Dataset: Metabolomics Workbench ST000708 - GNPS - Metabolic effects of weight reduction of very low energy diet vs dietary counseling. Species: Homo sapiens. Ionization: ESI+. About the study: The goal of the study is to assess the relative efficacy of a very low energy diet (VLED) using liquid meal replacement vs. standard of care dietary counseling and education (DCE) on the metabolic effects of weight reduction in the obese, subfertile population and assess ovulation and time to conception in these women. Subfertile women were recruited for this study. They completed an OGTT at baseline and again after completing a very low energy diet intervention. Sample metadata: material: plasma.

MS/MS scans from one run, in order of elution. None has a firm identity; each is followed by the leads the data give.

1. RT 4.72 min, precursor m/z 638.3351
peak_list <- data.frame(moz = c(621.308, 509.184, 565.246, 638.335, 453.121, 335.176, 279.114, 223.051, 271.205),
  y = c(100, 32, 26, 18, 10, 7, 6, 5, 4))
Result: Ion formula probably C33H54NO7P2+.
Structure candidates for C33H50O7P2 [M+NH4]+, most likely first: 0.39 CC(C)(C)c1ccc(OP2OCC3(CO2)COP(=O)(Oc2ccc(C(C)(C)C)cc2C(C)(C)C)OC3)c(C(C)(C)C)c1; 0.61 none of these
Fragment ions: 223.051: C11H12O3P+; 271.205: C19H27O+; 279.114: C15H20O3P+; 453.121: C21H27O7P2+; 509.184: C25H35O7P2+; 565.246: C29H43O7P2+; 621.308: C33H51O7P2+; 638.335: C33H54NO7P2+ (precursor)

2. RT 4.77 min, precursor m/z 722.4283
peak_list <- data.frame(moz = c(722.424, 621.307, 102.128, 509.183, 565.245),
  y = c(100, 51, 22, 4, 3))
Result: Low-mass fragments fit 102.128 C6H16N+. Ranked ion formulas (unconfirmed): C33H65NNaO14+ 0.09. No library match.

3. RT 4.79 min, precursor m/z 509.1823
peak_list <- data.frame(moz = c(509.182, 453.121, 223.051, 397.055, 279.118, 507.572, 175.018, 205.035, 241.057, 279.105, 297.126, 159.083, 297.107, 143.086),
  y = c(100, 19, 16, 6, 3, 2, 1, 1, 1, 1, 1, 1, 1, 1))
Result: Likely metal adduct ion.

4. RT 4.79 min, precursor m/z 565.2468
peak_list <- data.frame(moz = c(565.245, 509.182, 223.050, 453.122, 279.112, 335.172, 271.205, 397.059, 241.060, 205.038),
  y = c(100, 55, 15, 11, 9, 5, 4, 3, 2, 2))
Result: Ion formula probably C29H43O7P2+.
Fragment ions: 223.050: C4H17O6P2+; 271.205: C19H27O+; 335.172: C12H33O6P2+; 397.059: C17H19O7P2+; 453.122: C21H27O7P2+; 509.182: C25H35O7P2+; 565.245: C29H43O7P2+ (precursor)

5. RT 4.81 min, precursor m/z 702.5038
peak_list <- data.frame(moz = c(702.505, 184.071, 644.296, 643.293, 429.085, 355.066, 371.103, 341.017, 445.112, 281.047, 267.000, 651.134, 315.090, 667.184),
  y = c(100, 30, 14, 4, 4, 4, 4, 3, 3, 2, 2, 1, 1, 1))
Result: Ion formula probably C38H73NO8P+. A better scan would help confirm this.

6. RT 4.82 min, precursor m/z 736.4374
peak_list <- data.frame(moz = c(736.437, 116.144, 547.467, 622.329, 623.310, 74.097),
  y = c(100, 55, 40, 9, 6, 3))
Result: Low-mass fragments fit 116.144 C7H18N+, 74.097 C4H12N+. Formula: undetermined. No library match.

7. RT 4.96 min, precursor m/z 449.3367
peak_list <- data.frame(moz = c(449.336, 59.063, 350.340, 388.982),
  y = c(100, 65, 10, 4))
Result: Ion formula C29H46NaO2+; adduct and structure open. This ion alone may not settle the call.

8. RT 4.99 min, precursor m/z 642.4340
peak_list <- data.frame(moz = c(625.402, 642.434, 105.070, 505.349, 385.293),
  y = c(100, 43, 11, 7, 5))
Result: Ion formula probably C38H60NO7+.

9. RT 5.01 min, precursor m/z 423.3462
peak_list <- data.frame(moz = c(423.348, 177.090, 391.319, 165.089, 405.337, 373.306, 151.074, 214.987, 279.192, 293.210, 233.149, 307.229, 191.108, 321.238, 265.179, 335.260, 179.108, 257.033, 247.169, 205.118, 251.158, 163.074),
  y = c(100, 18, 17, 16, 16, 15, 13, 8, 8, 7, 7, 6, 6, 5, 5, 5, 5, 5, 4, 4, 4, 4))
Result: Ion formula probably C26H47O4+. A better scan would help confirm this.

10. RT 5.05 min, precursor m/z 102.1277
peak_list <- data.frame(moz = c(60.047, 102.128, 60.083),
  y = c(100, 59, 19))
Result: Ion formula probably C6H16N+. Some main peaks are unassigned, so the spectrum may be mixed.

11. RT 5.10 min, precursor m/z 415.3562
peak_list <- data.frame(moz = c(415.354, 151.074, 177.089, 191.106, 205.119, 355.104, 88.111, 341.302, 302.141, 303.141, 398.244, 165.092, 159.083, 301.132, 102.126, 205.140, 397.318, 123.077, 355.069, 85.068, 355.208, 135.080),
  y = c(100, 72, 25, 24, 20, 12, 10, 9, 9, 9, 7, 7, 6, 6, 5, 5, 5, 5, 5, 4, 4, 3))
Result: Ion formula probably C28H47O2+. A better scan would help confirm this.

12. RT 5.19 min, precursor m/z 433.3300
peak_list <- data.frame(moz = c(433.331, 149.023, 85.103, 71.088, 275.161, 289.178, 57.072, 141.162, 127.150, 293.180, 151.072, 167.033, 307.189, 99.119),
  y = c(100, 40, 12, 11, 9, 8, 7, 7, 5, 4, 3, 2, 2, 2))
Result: Ion formula C27H45O4+; adduct and structure open. A better scan would help confirm this.

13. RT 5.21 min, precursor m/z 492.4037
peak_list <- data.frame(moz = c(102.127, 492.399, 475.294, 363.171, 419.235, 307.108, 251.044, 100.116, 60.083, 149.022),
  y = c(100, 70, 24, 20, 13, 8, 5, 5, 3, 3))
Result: Ion formula probably C30H54NO4+. This spectrum alone may not be enough to confirm it.

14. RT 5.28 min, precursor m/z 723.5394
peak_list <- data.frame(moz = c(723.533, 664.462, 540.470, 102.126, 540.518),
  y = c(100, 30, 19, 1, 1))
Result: A weak lead: SM 34:2;O2, C39H77N2O6P, [M+Na]+.
Fragment ions: 102.126: C6H16N+; 664.462: C36H68NNaO6P+; 723.533: C39H77N2NaO6P+ (precursor)

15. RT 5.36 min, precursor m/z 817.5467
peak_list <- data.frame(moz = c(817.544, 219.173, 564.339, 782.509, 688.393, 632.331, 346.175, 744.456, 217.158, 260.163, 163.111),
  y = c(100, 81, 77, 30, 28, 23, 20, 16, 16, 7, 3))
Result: Ion C48H73N4O7+, likely [M+NH4]+ of C48H69N3O7; structure open. Likely class: Benzene and substituted derivatives.
Structure candidates for C48H69N3O7 [M+NH4]+, most likely first: 0.12 CC(C)(C)c1cc(Cn2c(=O)n(Cc3cc(C(C)(C)C)c(O)c(C(C)(C)C)c3)c(=O)n(C(O)c3cc(C(C)(C)C)c(O)c(C(C)(C)C)c3)c2=O)cc(C(C)(C)C)c1O (in silico); 0.04 CC(C)(C)c1cc(Cn2c(=O)n(Cc3cc(C(C)(C)C)c(O)c(C(C)(C)C)c3)c(=O)n(Cc3cc(C(C)(C)C)c(O)c(C(C)(C)CO)c3)c2=O)cc(C(C)(C)C)c1O (in silico); 0.84 none of these
Fragment ions: 217.158: C15H21O+; 219.173: C15H23O+; 260.163: C16H22NO2+; 346.175: C18H24N3O4+; 564.339: C33H46N3O5+; 632.331: C36H46N3O7+; 688.393: C40H54N3O7+; 744.456: C44H62N3O7+; 782.509: C48H68N3O6+; 817.544: C48H73N4O7+ (precursor)

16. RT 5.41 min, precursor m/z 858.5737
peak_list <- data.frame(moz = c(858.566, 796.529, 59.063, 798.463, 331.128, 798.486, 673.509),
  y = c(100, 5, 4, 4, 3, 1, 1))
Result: Ion formula probably C50H76N5O7+. This ion alone may not settle the call.
Fragment ions: 331.128: C17H19N2O5+; 798.486: C47H66N4O7+•; 858.566: C50H76N5O7+ (precursor)

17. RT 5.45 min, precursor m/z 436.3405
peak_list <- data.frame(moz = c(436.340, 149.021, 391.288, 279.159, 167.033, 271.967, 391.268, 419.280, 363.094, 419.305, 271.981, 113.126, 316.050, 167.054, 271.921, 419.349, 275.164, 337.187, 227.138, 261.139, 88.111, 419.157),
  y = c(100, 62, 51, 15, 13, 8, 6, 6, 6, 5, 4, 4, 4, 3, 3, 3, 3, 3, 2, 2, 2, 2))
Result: Ion formula C26H46NO4+; adduct and structure open. A better scan would help confirm this.

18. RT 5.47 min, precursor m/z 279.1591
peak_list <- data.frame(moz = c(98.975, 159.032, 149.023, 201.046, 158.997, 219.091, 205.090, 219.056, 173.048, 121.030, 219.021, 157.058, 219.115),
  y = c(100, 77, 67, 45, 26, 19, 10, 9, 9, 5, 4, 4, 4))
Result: Reads as calcium adduct ion (CaC10H27N2O4+).

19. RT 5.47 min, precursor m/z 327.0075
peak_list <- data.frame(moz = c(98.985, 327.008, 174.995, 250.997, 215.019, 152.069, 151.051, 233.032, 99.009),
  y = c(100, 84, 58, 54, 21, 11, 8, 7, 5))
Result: Ion formula probably C9H19Cl3O4P+.

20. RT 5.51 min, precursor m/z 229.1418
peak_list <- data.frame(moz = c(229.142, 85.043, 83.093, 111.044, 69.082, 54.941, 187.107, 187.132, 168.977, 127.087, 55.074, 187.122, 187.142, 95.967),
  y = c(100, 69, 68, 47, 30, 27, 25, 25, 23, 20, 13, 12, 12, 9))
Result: Precursor loses C2H2O to 187.132. Formula: undetermined. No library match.

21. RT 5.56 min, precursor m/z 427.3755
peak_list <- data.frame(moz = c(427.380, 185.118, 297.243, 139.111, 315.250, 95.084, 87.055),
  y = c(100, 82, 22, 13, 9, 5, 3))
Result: Ion C26H51O4+, likely [M+H]+ of C26H50O4; structure open.

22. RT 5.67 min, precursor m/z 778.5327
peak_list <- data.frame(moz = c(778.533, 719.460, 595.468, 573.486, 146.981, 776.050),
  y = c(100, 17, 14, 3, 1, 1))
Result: Ion formula probably C42H78NNaO8P+.
Fragment ions: 146.981: C2H5NaO4P+; 719.460: C39H69NaO8P+; 778.533: C42H78NNaO8P+ (precursor)
